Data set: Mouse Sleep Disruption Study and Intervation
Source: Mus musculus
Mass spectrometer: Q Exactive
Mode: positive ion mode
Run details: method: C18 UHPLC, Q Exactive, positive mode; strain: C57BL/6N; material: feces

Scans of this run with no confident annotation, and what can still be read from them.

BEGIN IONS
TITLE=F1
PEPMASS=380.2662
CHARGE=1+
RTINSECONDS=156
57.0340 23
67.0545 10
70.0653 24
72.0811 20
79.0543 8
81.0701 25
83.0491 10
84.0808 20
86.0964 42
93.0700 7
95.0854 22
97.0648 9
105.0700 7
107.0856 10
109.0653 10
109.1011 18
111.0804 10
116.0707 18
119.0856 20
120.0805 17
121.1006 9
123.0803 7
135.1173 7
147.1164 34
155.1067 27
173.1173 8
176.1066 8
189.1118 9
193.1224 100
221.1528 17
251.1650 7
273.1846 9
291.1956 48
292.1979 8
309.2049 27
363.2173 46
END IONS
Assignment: Ion formula probably C18H38NO7+. This scan alone may not settle the call. (p = 0.64).
Annotated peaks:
  309.2049 C18H29O4+ (loss of H9NO3)
  291.1956 C18H27O3+ (loss of H11NO4)
  251.1650 C15H23O3+ (loss of C3H15NO4)
  193.1224 C12H17O2+ (loss of C6H21NO5)
  189.1118 C9H17O4+ (loss of C9H21NO3)
  176.1066 C11H14NO+
  173.1173 C9H17O3+
  155.1067 C9H15O2+
  147.1164 C11H15+
  135.1173 C10H15+
  123.0803 C8H11O+
  121.1006 C9H13+
  119.0856 C9H11+
  111.0804 C7H11O+
  109.1011 C8H13+
  109.0653 C7H9O+
  107.0856 C8H11+
  105.0700 C8H9+
  97.0648 C6H9O+
  95.0854 C7H11+
  93.0700 C7H9+
  83.0491 C5H7O+
  81.0701 C6H9+
  79.0543 C6H7+
  67.0545 C5H7+
  57.0340 C3H5O+

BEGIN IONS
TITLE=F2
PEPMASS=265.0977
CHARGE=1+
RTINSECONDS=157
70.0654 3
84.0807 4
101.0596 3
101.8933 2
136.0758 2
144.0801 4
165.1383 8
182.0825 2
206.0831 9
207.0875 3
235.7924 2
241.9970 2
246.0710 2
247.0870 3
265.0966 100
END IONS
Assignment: Ion formula probably C16H13N2O2+. This scan alone may not settle the call.

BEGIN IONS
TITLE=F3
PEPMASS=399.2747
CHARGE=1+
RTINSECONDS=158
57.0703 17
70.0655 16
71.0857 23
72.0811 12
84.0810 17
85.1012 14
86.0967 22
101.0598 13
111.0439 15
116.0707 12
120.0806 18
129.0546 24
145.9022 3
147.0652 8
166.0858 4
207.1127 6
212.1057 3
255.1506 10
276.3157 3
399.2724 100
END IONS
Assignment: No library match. Formula: undetermined. Small ions: 120.0806 C8H10N+, 116.0707 C5H10NO2+, 86.0967 C5H12N+, 85.1012 C6H13+, 84.0810 C5H10N+, 72.0811 C4H10N+, 71.0857 C5H11+, 70.0655 C4H8N+, 57.0703 C4H9+. Often a marker: 120.0806 (phenylalanine immonium), 86.0967 (leucine or isoleucine immonium), 84.0810 (lysine or pipecolate immonium); isomers are possible.

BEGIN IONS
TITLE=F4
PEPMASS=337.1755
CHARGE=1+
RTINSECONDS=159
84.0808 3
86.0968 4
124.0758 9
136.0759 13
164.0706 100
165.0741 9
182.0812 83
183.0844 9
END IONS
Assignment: C17H25N2O5+; most likely C17H24N2O5 as [M+H]+. No structure assigned. This scan alone may not settle the call. (p = 0.80).
Annotated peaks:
  182.0812 C9H12NO3+ (loss of C8H13NO2)
  164.0706 C9H10NO2+ (loss of C8H15NO3)
  136.0759 C8H10NO+
  124.0758 C7H10NO+
  86.0968 C5H12N+

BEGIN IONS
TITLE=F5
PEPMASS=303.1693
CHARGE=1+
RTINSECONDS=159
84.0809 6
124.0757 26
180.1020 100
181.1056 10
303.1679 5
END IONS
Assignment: Ion formula probably C17H23N2O3+. (p = 0.53).
Annotated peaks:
  303.1679 C17H23N2O3+ precursor
  180.1020 C10H14NO2+ (loss of C7H9NO)
  124.0757 C7H10NO+ (loss of C10H13NO2)
  84.0809 C5H10N+

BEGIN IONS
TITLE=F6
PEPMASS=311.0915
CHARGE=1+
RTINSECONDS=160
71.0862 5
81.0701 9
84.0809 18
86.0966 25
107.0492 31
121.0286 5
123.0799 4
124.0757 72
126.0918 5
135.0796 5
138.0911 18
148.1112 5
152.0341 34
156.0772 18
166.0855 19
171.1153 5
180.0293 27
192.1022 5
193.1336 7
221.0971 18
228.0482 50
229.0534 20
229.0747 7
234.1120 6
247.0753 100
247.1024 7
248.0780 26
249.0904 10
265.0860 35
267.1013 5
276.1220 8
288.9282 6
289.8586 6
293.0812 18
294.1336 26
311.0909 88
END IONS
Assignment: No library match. Formula: undetermined. Precursor loses H2O to 293.0812, CH2O2 to 265.0860, CH2O2 + H2O to 247.0753. Small ions: 86.0966 C5H12N+, 84.0809 C5H10N+, 81.0701 C6H9+, 71.0862 C5H11+. Often a marker: 86.0966 (leucine or isoleucine immonium), 84.0809 (lysine or pipecolate immonium); isomers are possible.

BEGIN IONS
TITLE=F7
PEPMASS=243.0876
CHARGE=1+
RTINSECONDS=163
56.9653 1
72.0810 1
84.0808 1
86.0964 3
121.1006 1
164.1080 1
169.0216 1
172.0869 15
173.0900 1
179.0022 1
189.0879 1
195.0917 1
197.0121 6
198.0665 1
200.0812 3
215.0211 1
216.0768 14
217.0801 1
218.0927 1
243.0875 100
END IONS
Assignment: [M+H]+ of C12H10N4O2; best candidate, uncertain: lumichrome, Cc1cc2nc3[nH]c(=O)[nH]c(=O)c3nc2cc1C. This scan alone may not settle the call. (p = 0.52).
Chance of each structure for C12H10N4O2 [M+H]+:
  52% lumichrome, Cc1cc2nc3[nH]c(=O)[nH]c(=O)c3nc2cc1C
  4% 7,9-dimethyl-1H-benzo[g]pteridine-2,4-dione, Cc1cc(C)c2nc3[nH]c(=O)[nH]c(=O)c3nc2c1
  3% 9,10-dimethylbenzo[g]pteridine-2,4-dione, Cc1cccc2nc3c(=O)[nH]c(=O)nc-3n(C)c12
  41% none of these
Annotated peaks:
  243.0875 C12H11N4O2+ precursor
  216.0768 C11H10N3O2+ (loss of HCN)
  200.0812 C11H10N3O+ (loss of HNCO)
  198.0665 C11H8N3O+ (loss of CH3NO)
  172.0869 C10H10N3+ (loss of C2HNO2)

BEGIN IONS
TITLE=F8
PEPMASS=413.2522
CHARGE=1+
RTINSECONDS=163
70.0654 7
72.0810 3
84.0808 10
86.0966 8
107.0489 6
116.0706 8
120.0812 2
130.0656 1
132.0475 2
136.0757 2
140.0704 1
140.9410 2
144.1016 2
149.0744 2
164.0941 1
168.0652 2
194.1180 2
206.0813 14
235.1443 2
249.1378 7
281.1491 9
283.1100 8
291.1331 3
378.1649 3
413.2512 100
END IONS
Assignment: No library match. Formula: undetermined. Small ions: 130.0656 C9H8N+, 120.0812 C8H10N+, 116.0706 C5H10NO2+, 86.0966 C5H12N+, 84.0808 C5H10N+, 72.0810 C4H10N+, 70.0654 C4H8N+. Often a marker: 86.0966 (leucine or isoleucine immonium), 84.0808 (lysine or pipecolate immonium), 70.0654 (proline immonium); isomers are possible.

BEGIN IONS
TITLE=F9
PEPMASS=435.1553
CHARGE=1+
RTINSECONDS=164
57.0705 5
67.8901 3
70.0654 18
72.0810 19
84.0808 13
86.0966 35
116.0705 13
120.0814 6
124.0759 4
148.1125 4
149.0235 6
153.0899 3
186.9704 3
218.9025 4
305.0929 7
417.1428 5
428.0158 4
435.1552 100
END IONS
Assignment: Ion formula probably C19H28N2NaO6S+. This ion alone may not settle the call. (p = 0.72).
Annotated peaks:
  435.1552 C19H28N2NaO6S+ precursor
  417.1428 C19H26N2NaO5S+ (loss of H2O)
  305.0929 C13H18N2NaO3S+ (loss of C6H10O3)
  149.0235 C8H5O3+
  148.1125 C10H14N+
  124.0759 C7H10NO+
  120.0814 C8H10N+
  116.0705 C5H10NO2+
  86.0966 C5H12N+
  84.0808 C5H10N+
  72.0810 C4H10N+
  70.0654 C4H8N+
  57.0705 C4H9+

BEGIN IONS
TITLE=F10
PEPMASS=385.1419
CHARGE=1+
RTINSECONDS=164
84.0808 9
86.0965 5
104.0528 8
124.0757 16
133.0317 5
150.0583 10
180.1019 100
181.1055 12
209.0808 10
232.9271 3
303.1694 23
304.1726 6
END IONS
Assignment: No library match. Ranked ion formulas (unconfirmed): C17H25N2O6S+ (92% of fragment height). Small ions: 84.0808 C5H10N+.

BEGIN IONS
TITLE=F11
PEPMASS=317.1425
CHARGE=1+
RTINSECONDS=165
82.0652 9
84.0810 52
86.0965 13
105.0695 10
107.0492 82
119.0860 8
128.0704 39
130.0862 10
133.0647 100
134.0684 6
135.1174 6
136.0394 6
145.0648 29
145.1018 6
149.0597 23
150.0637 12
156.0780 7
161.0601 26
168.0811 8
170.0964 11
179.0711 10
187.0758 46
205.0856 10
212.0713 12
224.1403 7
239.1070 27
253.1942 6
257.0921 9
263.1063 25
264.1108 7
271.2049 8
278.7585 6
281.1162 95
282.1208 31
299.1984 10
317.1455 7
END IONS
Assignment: Reads as calcium adduct ion (CaC14H28NO2Cl+). (p = 0.53)

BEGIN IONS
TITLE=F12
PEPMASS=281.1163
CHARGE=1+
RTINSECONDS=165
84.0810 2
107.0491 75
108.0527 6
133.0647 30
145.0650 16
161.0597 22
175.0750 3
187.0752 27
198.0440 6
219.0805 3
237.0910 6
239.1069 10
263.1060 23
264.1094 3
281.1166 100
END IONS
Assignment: The ion is C18H17O3+. (p = 1.00).
Chance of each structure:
  24% Enterolactone, O=C1OCC(Cc2cccc(O)c2)C1Cc1cccc(O)c1 as [M+H-H2O]+
  9% O=CC(=Cc1ccc(O)cc1)CC=Cc1ccc(O)cc1 as [M+H]+
  67% none of these
Annotated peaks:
  281.1166 C18H17O3+ precursor
  263.1060 C18H15O2+ (loss of H2O)
  239.1069 C16H15O2+ (loss of C2H2O)
  237.0910 C16H13O2+ (loss of C2H4O)
  219.0805 C16H11O+ (loss of C2H6O2)
  187.0752 C12H11O2+ (loss of C6H6O)
  161.0597 C10H9O2+ (loss of C8H8O)
  145.0650 C10H9O+ (loss of C8H8O2)
  133.0647 C9H9O+ (loss of C9H8O2)
  107.0491 C7H7O+ (loss of C11H10O2)

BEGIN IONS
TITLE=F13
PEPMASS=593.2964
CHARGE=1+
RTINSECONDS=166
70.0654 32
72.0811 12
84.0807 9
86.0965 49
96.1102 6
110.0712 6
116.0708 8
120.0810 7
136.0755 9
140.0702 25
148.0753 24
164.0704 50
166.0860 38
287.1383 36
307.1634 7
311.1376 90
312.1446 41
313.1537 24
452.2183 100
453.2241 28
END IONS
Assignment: C32H41N4O7+; most likely C32H40N4O7 as [M+H]+. No structure assigned. Class: Tetrapyrroles and derivatives. (p = 0.85).
Annotated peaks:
  452.2183 C25H30N3O5+ (loss of C7H11NO2)
  313.1537 C18H21N2O3+
  312.1446 C15H22NO6+
  311.1376 C18H19N2O3+
  307.1634 C16H23N2O4+
  287.1383 C16H19N2O3+
  166.0860 C9H12NO2+
  164.0704 C9H10NO2+
  148.0753 C9H10NO+
  140.0702 C7H10NO2+
  136.0755 C8H10NO+
  120.0810 C8H10N+
  116.0708 C5H10NO2+
  110.0712 C5H8N3+
  86.0965 C5H12N+
  84.0807 C5H10N+
  72.0811 C4H10N+
  70.0654 C4H8N+

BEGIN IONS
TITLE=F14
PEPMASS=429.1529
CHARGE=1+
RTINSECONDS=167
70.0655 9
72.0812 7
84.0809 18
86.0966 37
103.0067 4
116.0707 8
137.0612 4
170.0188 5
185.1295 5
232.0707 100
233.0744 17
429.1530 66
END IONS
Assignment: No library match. Formula: undetermined. Small ions: 116.0707 C5H10NO2+, 86.0966 C5H12N+, 84.0809 C5H10N+, 72.0812 C4H10N+, 70.0655 C4H8N+. Often a marker: 86.0966 (leucine or isoleucine immonium), 84.0809 (lysine or pipecolate immonium); isomers are possible.

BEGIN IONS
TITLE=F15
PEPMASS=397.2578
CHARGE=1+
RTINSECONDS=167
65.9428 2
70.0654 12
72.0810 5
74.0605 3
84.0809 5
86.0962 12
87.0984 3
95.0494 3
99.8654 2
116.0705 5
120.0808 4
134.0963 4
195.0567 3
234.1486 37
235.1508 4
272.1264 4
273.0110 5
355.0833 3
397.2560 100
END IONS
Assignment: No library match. Formula: undetermined. Small ions: 134.0963 C9H12N+, 120.0808 C8H10N+, 116.0705 C5H10NO2+, 95.0494 C6H7O+, 86.0962 C5H12N+, 84.0809 C5H10N+, 74.0605 C3H8NO+, 72.0810 C4H10N+, 70.0654 C4H8N+. Often a marker: 86.0962 (leucine or isoleucine immonium), 70.0654 (proline immonium); isomers are possible.

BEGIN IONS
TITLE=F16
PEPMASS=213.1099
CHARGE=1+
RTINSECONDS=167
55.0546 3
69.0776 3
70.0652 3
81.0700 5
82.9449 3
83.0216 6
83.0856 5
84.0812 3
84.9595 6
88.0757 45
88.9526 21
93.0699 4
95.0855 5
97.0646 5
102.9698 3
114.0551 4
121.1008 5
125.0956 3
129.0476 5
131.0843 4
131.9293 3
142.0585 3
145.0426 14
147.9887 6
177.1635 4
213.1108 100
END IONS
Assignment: Ion formula probably C9H18NaO4+. This scan alone may not settle the call.
